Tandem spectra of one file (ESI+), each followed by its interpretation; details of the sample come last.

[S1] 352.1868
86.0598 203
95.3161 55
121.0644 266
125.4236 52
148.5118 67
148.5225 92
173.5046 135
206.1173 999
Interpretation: C17H26N3O5+; most likely C17H25N3O5 as [M+H]+. No structure assigned. Retention time: 3.4 min.
Peak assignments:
  86.0598: C4H8NO+
  121.0644: C8H9O+
  206.1173: C12H16NO2+
Possible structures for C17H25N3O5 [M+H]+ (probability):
  0.22 NC(CCC(=O)NCCCC(=O)NCCc1ccc(O)cc1)C(=O)O (in silico)
  0.78 other

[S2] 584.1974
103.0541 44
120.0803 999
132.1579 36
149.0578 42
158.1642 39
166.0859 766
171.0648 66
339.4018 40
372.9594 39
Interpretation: Fragments with one fitting formula: 171.0648 C8H11O4+, 166.0859 C9H12NO2+, 120.0803 C8H10N+. Commonly read as 120.0803 (phenylalanine immonium), though other structures fit. No formula scored well. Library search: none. Retention time: 3.6 min.

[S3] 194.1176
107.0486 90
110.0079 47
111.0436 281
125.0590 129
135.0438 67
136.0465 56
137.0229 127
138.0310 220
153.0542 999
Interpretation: Composition C11H16NO2+; not identified further. Much of the strong signal is not assigned to this ion. Retention time: 2.9 min.

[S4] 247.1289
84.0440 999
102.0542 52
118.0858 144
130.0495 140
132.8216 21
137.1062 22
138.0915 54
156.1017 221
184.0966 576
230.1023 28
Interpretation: [M+H]+ of C10H18N2O5; best candidate, uncertain: gamma-glutamylvaline, CC(C)C(NC(=O)CCC(N)C(=O)O)C(=O)O. Retention time: 3.2 min.
Peak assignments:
  84.0440: C4H6NO+
  102.0542: C4H8NO2+
  118.0858: C5H12NO2+
  130.0495: C5H8NO3+
  138.0915: C8H12NO+
  156.1017: C8H14NO2+ loss of C2H5NO3
  184.0966: C9H14NO3+ loss of CH5NO2
Possible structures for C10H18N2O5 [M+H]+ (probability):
  0.70 gamma-glutamylvaline, CC(C)C(NC(=O)CCC(N)C(=O)O)C(=O)O
  0.08 2-amino-5-[[(1S)-1-carboxybutyl]amino]-5-oxopentanoic acid, CCCC(NC(=O)CCC(N)C(=O)O)C(=O)O
  0.22 other

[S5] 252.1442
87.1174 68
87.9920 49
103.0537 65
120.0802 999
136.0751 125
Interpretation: Ion formula probably C10H22NO6+. Retention time: 3.0 min.
Peak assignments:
  87.1174: C6H15+
  103.0537: C8H7+
  120.0802: C8H10N+
  136.0751: C8H10NO+

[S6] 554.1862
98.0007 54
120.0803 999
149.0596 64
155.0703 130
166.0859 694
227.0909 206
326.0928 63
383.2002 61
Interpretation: Ion formula probably C25H32NO13+. Retention time: 3.6 min.
Peak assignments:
  120.0803: C8H10N+
  149.0596: C9H9O2+
  155.0703: C8H11O3+
  166.0859: C9H12NO2+
  227.0909: C11H15O5+

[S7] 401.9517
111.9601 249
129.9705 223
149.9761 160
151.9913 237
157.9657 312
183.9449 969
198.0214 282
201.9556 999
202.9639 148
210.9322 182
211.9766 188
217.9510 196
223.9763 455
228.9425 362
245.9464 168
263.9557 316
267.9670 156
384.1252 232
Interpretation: Reads as inorganic or metal-containing ion. Retention time: 2.9 min.

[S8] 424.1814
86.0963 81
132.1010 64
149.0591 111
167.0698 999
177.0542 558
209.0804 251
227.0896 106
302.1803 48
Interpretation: Tentatively COc1cc(C(O)C(CO)OC2OC(CO)C(O)C(O)C2O)cc(OC)c1O or a related isomer (C17H26O11, [M+NH4]+). Retention time: 2.8 min.
Peak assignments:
  149.0591: C9H9O2+
  167.0698: C9H11O3+
  177.0542: C10H9O3+
  209.0804: C11H13O4+
Possible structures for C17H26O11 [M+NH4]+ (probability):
  0.15 COc1cc(C(O)C(O)CO)cc(OC)c1OC1OC(CO)C(O)C(O)C1O
  0.13 COc1cc(C(O)C(CO)OC2OC(CO)C(O)C(O)C2O)cc(OC)c1O
  0.12 COc1cc(C(OC2OC(CO)C(O)C(O)C2O)C(O)CO)cc(OC)c1O
  0.03 COc1cc(C(O)C(O)COC2OC(CO)C(O)C(O)C2O)cc(OC)c1O
  0.57 other

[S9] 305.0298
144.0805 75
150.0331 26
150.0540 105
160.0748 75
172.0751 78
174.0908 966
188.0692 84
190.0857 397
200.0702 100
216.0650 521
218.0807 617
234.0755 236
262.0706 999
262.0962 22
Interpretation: Ion formula probably C9H14NaO8S+. Another ion of the same compound would help confirm this. Much of the strong signal is not assigned to this ion. Retention time: 2.8 min.

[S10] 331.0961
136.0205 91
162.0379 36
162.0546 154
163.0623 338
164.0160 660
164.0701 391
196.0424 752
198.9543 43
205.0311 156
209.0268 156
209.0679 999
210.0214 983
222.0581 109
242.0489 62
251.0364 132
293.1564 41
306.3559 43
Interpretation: C13H19N2O6S+; most likely C13H18N2O6S as [M+H]+. No structure assigned. Retention time: 2.8 min.
Peak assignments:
  136.0205: C7H6NS+
  162.0546: C9H8NO2+
  163.0623: C9H9NO2+•
  164.0160: C8H6NOS+
  164.0701: C9H10NO2+
  196.0424: C9H10NO2S+
  205.0311: C11H9O2S+
  209.0268: C10H9O3S+
  209.0679: C10H11NO4+•
  210.0214: C9H8NO3S+
  222.0581: C11H12NO2S+
  251.0364: C12H11O4S+ loss of CH8N2O2
Possible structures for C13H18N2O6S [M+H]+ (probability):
  0.34 COc1cc(CC(N)C(=O)O)cc(SCC(N)C(=O)O)c1O
  0.05 COc1c(O)cc(CC(N)C(=O)O)cc1SCC(N)C(=O)O (in silico)
  0.61 other

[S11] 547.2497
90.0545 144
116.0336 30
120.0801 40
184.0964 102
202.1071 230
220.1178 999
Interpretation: Tentative formulas, best first: C24H39N2O12+ (score 0.68, explains 91%). Assuming C24H39N2O12+: assigned ions: 220.1178 C9H18NO5+, 202.1071 C9H16NO4+, 184.0964 C9H14NO3+, 120.0801 C8H10N+, 90.0545 C3H8NO2+. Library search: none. Retention time: 3.6 min.

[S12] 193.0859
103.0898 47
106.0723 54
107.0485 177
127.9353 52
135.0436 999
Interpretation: C11H13O3+; most likely C11H12O3 as [M+H]+. No structure assigned. Retention time: 2.8 min.
Peak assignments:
  107.0485: C7H7O+ loss of C4H6O2
  135.0436: C8H7O2+ loss of C3H6O
Possible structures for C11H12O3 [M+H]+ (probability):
  0.28 Piperonyl acetone, CC(=O)CCc1ccc2c(c1)OCO2
  0.06 Helional, CC(C=O)Cc1ccc2c(c1)OCO2
  0.66 other

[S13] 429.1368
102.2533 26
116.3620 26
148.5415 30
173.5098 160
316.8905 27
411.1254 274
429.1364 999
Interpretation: Ion formula probably C17H26NaO11+. A better scan would help confirm this. Retention time: 2.8 min.
Peak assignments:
  411.1254: C17H24NaO10+ loss of H2O
  429.1364: C17H26NaO11+ (precursor)

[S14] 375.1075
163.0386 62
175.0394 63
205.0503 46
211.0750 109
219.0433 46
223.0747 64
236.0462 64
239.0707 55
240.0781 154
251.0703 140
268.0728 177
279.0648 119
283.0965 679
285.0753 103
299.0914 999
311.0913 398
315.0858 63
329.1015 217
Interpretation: C19H19O8+; most likely C19H18O8 as [M+H]+. No structure assigned. Retention time: 3.5 min.
Peak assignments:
  163.0386: C9H7O3+
  211.0750: C14H11O2+
  223.0747: C15H11O2+
  240.0781: C15H12O3+•
  251.0703: C16H11O3+
  268.0728: C16H12O4+•
  279.0648: C17H11O4+ loss of C2H8O4
  283.0965: C17H15O4+ loss of C2H4O4
  285.0753: C16H13O5+ loss of C3H6O3
  299.0914: C17H15O5+ loss of C2H4O3
  311.0913: C18H15O5+ loss of CH2O2 + H2O
  315.0858: C17H15O6+ loss of C2H4O2
  329.1015: C18H17O6+ loss of CH2O2
Possible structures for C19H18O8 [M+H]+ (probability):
  0.16 COc1cc(C2Oc3c(OC)cc(C(=O)C(=O)O)cc3C2CO)ccc1O (in silico)
  0.84 other

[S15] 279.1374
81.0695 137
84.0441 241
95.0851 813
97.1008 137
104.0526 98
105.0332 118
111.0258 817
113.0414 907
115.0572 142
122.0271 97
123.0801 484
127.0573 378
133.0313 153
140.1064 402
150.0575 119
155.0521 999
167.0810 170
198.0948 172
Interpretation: Ion formula probably C11H23N2O4S+. Retention time: 2.9 min.
Peak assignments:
  81.0695: C6H9+
  84.0441: C4H6NO+
  95.0851: C7H11+
  97.1008: C7H13+
  104.0526: C4H10NS+
  105.0332: C7H5O+
  111.0258: C6H7S+
  113.0414: C6H9S+
  115.0572: C6H11S+
  122.0271: C3H8NO2S+
  123.0801: C8H11O+
  127.0573: C7H11S+
  133.0313: C5H9O2S+
  140.1064: C8H14NO+
  150.0575: C5H12NO2S+
  155.0521: C8H11OS+
  167.0810: C8H11N2O2+
  198.0948: C10H16NOS+ loss of CH7NO3

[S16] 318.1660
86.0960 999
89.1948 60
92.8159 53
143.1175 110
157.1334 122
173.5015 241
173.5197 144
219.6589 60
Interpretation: C13H24N3O6+; most likely C13H23N3O6 as [M+H]+. No structure assigned. Retention time: 3.3 min.
Peak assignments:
  86.0960: C5H12N+
  143.1175: C7H15N2O+
  157.1334: C8H17N2O+
Possible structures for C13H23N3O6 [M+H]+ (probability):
  0.37 Leu-Ala-Asp, CC(C)CC(N)C(=O)NC(C)C(=O)NC(CC(=O)O)C(=O)O
  0.09 Ile-Ala-Asp, CCC(C)C(N)C(=O)NC(C)C(=O)NC(CC(=O)O)C(=O)O
  0.09 Leu-Gly-Glu, CC(C)CC(N)C(=O)NCC(=O)NC(CCC(=O)O)C(=O)O
  0.05 Ala-Ile-Asp, CCC(C)C(NC(=O)C(C)N)C(=O)NC(CC(=O)O)C(=O)O
  0.40 other

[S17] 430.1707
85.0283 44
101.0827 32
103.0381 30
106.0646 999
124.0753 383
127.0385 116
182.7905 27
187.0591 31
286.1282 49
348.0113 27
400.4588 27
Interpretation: Ion formula probably C19H28NO10+. Retention time: 3.4 min.
Peak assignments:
  85.0283: C4H5O2+
  106.0646: C7H8N+
  124.0753: C7H10NO+
  127.0385: C6H7O3+
  286.1282: C13H20NO6+

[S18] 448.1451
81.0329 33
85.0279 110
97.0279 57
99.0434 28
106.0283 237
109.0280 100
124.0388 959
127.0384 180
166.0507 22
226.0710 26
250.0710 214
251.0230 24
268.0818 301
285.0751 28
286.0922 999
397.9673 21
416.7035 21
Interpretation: C18H26NO12+; most likely C18H25NO12 as [M+H]+. No structure assigned. Retention time: 3.1 min.
Peak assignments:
  85.0279: C4H5O2+
  97.0279: C5H5O2+
  106.0283: C6H4NO+
  109.0280: C6H5O2+
  124.0388: C6H6NO2+
  127.0384: C6H7O3+
  250.0710: C12H12NO5+
Possible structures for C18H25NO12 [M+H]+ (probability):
  0.16 O=C(OCC1OC(OC2(CO)OC(CO)C(O)C2O)C(O)C(O)C1O)c1cccnc1 (in silico)
  0.05 O=C(OCC1OC(OC2OC(CO)C(O)C(O)C2O)C(O)C(O)C1O)c1cccnc1 (in silico)
  0.79 other

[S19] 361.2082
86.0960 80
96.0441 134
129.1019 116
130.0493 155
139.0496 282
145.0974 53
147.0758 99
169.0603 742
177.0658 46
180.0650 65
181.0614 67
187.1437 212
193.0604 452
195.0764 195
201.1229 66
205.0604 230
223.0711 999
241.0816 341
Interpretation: C15H29N4O6+; most likely C15H28N4O6 as [M+H]+. No structure assigned. Retention time: 2.8 min.
Peak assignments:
  86.0960: C5H12N+
  96.0441: C5H6NO+
  129.1019: C6H13N2O+
  130.0493: C5H8NO3+
  139.0496: C6H7N2O2+
  145.0974: C6H13N2O2+
  147.0758: C5H11N2O3+
  169.0603: C7H9N2O3+
  177.0658: C9H9N2O2+
  180.0650: C9H10NO3+
  187.1437: C9H19N2O2+
  193.0604: C9H9N2O3+
  195.0764: C9H11N2O3+
  201.1229: C9H17N2O3+

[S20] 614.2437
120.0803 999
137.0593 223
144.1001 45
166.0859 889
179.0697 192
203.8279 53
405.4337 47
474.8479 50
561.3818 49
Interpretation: Fragments with one fitting formula: 166.0859 C9H12NO2+, 137.0593 C8H9O2+, 120.0803 C8H10N+. Commonly read as 120.0803 (phenylalanine immonium), though other structures fit. Tentative formulas, best first: C28H40NO14+ (score 0.32, explains 72%); C41H32N3O3+ (score 0.13, explains 72%). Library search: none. Retention time: 3.6 min.

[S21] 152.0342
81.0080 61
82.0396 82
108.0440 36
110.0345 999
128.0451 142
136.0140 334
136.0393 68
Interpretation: Ion formula probably C7H6NO3+. Another ion of the same compound would help confirm this. Much of the strong signal is not assigned to this ion. Retention time: 2.8 min.

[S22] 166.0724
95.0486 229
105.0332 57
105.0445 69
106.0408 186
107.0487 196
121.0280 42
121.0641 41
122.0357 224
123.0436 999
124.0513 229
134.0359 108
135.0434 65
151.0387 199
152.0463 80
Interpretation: Fragments with one fitting formula: 123.0436 C7H7O2+, 107.0487 C7H7O+, 105.0445 C6H5N2+, 95.0486 C6H7O+. No formula scored well. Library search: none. Retention time: 2.8 min.

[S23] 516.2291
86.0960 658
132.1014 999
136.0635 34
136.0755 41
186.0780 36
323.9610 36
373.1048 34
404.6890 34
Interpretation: Fragments with one fitting formula: 132.1014 C6H14NO2+, 86.0960 C5H12N+. Commonly read as 86.0960 (leucine or isoleucine immonium), though other structures fit. Tentative formulas, best first: C30H31FN3O4+ (score 0.26, explains 87%). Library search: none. Retention time: 2.7 min.

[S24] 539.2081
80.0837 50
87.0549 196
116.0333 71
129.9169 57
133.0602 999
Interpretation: Tentative formulas, best first: C21H35N2O14+ (score 0.61, explains 66%). If right, neutral C21H34N2O14, [M+H]+. Assuming C21H35N2O14+: fragment formulas: 133.0602 C4H9N2O3+, 116.0333 C4H6NO3+, 87.0549 C3H7N2O+. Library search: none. Retention time: 2.8 min.

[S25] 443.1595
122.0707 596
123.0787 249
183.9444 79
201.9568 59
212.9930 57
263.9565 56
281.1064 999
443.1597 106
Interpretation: Ion formula probably C18H27N4O7S+. Retention time: 2.9 min.
Peak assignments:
  122.0707: C6H8N3+
  123.0787: C6H9N3+•
  281.1064: C12H17N4O2S+
  443.1597: C18H27N4O7S+ (precursor)
Possible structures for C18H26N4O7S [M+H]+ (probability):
  0.17 Cc1ncc(Cn2c(C)c(CCOC3OC(CO)C(O)C(O)C3O)sc2=O)c(N)n1 (in silico)
  0.83 other

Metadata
Organism: Sorghum bicolor
Mass spectrometer: Orbitrap Fusion
Preparation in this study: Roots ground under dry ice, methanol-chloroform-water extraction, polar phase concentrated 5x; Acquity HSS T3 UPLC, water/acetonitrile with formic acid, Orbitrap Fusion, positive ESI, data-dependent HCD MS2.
This injection: strain: accession PI29; method: HSS T3 reversed-phase LC, positive ESI, Orbitrap Fusion; material: root
Project: Sorghum Root Metabolomics
